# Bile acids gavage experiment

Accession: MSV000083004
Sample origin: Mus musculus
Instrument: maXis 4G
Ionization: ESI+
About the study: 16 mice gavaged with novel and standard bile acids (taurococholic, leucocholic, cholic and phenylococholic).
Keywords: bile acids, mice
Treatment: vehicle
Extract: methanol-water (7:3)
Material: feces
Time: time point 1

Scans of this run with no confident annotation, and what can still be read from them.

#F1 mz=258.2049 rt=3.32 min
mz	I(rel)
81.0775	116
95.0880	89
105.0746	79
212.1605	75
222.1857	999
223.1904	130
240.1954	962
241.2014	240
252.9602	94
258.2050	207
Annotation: Ion formula C14H28NO3+; adduct and structure open. A better scan would help confirm this. (p = 0.95).
Annotated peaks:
  258.2050 C14H28NO3+ (precursor)
  240.1954 C14H26NO2+
  222.1857 C14H24NO+

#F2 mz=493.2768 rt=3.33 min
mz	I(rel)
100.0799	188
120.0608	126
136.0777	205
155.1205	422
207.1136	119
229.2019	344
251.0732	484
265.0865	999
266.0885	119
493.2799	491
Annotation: [M+H]+ of C28H36N4O4; a weak lead is O=C1C2c3cc(ccc3OC2c2ccc(O)cc2)C2CC(O)=NCCCN1CCCCNCCCN2 or something close to it. A better scan would help confirm this. (p = 0.51).
Possible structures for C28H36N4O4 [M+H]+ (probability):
  O=C1C2c3cc(ccc3OC2c2ccc(O)cc2)C2CC(O)=NCCCN1CCCCNCCCN2: 31%
  O=C1CC2NCCCNCCCCN(CCCN1)C(=O)C=Cc1ccc(O)c(c1)Oc1ccc2cc1: 11%
  O=C1CC2NCCCNCCCCN(CCCN1)C(=O)C1c3c(cccc32)OC1c1ccc(O)cc1: 10%
  O=C1CC2NCCCCNCCCN(CCCN1)C(=O)C1c3cc2ccc3OC1c1ccc(O)cc1: 5%
  other: 43%
Annotated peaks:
  493.2799 C28H37N4O4+ (precursor)
  265.0865 C17H13O3+
  229.2019 C11H25N4O+
  207.1136 C11H15N2O2+

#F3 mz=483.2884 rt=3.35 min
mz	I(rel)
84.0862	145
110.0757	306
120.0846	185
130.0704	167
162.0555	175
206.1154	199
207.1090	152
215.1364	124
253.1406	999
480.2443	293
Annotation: Ion formula C24H44NaO8+; adduct and structure open. A better scan would help confirm this. Much of the strong signal is not assigned to this ion.

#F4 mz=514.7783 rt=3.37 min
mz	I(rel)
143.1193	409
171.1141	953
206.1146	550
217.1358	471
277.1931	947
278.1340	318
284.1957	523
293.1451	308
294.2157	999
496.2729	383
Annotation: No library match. No confident formula. By mass alone: 143.1193 C7H15N2O+.

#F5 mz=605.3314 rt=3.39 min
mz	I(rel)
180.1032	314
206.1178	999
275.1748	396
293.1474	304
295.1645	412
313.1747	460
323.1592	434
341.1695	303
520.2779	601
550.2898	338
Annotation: Tentative composition C27H49N4O11+. A better scan would help confirm this. (p = 0.71).
Annotated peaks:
  520.2779 C24H42NO11+
  295.1645 C15H23N2O4+
  275.1748 C16H23N2O2+
  206.1178 C12H16NO2+
  180.1032 C10H14NO2+

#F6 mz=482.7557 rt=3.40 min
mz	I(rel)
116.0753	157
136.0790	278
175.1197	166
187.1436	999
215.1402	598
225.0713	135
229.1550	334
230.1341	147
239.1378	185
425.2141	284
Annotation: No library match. No confident formula.

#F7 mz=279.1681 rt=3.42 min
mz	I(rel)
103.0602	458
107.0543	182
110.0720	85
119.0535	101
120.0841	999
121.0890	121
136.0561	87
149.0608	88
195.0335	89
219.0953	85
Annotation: Tentative composition C15H23N2O3+. Much of the strong signal is not assigned to this ion.

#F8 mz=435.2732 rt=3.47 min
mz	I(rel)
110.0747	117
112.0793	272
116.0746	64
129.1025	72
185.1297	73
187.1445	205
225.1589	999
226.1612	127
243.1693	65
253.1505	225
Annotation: Tentative composition C26H35N4O2+. (p = 0.53).
Annotated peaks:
  225.1589 C12H21N2O2+
  187.1445 C9H19N2O2+
  185.1297 C9H17N2O2+
  129.1025 C6H13N2O+

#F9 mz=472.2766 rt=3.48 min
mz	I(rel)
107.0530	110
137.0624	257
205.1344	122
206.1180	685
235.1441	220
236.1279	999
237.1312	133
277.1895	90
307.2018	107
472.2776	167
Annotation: Tentative composition C26H38N3O5+. (p = 0.64).
Possible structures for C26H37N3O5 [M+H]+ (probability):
  COc1cc(CCC(=O)NCCCN(CCCCN)C(=O)CCc2ccc(O)cc2)ccc1O (in silico): 7%
  COc1cc(CCC(=O)NCCCCNCCCNC(=O)CCc2ccc(O)cc2)ccc1O (in silico): 3%
  other: 90%
Annotated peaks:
  472.2776 C26H38N3O5+ (precursor)
  307.2018 C17H27N2O3+
  236.1279 C13H18NO3+
  235.1441 C13H19N2O2+
  206.1180 C12H16NO2+
  205.1344 C12H17N2O+

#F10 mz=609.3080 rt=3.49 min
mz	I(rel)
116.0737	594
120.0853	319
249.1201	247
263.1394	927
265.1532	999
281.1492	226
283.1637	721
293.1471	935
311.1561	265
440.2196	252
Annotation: Tentative composition C29H45N4O10+. (p = 0.52).
Annotated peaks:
  440.2196 C26H32O6+•
  293.1471 C10H21N4O6+
  281.1492 C14H21N2O4+
  263.1394 C14H19N2O3+
  249.1201 C8H17N4O5+

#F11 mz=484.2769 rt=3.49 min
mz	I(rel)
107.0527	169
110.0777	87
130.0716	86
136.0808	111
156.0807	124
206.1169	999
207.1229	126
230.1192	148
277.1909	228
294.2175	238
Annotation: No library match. No confident formula. By mass alone: 156.0807 C11H10N+.

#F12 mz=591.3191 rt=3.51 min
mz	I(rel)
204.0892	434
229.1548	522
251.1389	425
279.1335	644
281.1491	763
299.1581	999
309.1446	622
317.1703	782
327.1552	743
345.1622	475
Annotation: Likely formula C26H46N4O11 ([M+H]+, ion C26H47N4O11+). (p = 0.74).
Annotated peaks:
  345.1622 C10H25N4O9+
  327.1552 C15H23N2O6+
  317.1703 C14H25N2O6+
  309.1446 C15H21N2O5+
  281.1491 C14H21N2O4+
  279.1335 C14H19N2O4+
  251.1389 C13H19N2O3+
  229.1548 C11H21N2O3+
  204.0892 C11H12N2O2+•

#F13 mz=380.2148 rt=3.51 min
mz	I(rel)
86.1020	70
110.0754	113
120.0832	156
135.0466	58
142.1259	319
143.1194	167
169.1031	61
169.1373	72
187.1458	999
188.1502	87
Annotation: Likely formula C19H29N3O5 ([M+H]+, ion C19H30N3O5+). Class: Polypeptides. (p = 0.85).
Possible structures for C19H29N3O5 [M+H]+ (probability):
  Thr-Leu-Phe, CC(C)CC(NC(=O)C(N)C(C)O)C(=O)NC(Cc1ccccc1)C(=O)O: 12%
  Thr-Ile-Phe, CCC(C)C(NC(=O)C(N)C(C)O)C(=O)NC(Cc1ccccc1)C(=O)O: 11%
  other: 77%
Annotated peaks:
  187.1458 C9H19N2O2+

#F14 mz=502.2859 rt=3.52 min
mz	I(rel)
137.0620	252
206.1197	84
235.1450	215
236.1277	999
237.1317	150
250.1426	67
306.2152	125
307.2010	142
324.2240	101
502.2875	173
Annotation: Tentative composition C27H40N3O6+. (p = 0.60).
Possible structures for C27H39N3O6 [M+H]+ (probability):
  COc1cc(CCC(=O)NCCCN(CCCCN)C(=O)CCc2ccc(O)c(OC)c2)ccc1O (in silico): 9%
  COc1cc(CCC(=O)NCCCCNCCCNC(=O)CCc2ccc(O)c(OC)c2)ccc1O (in silico): 4%
  other: 87%
Annotated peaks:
  502.2875 C27H40N3O6+ (precursor)
  307.2010 C17H27N2O3+
  250.1426 C14H20NO3+
  236.1277 C13H18NO3+
  235.1450 C13H19N2O2+

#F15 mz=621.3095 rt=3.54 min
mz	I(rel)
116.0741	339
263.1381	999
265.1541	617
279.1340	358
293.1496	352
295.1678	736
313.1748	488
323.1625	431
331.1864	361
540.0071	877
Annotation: Tentative composition C30H45N4O10+. Another ion of the same compound would help confirm this. (p = 0.77).
Annotated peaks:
  331.1864 C15H27N2O6+
  313.1748 C15H25N2O5+
  293.1496 C15H21N2O4+
  279.1340 C14H19N2O4+
  265.1541 C14H21N2O3+
  263.1381 C14H19N2O3+
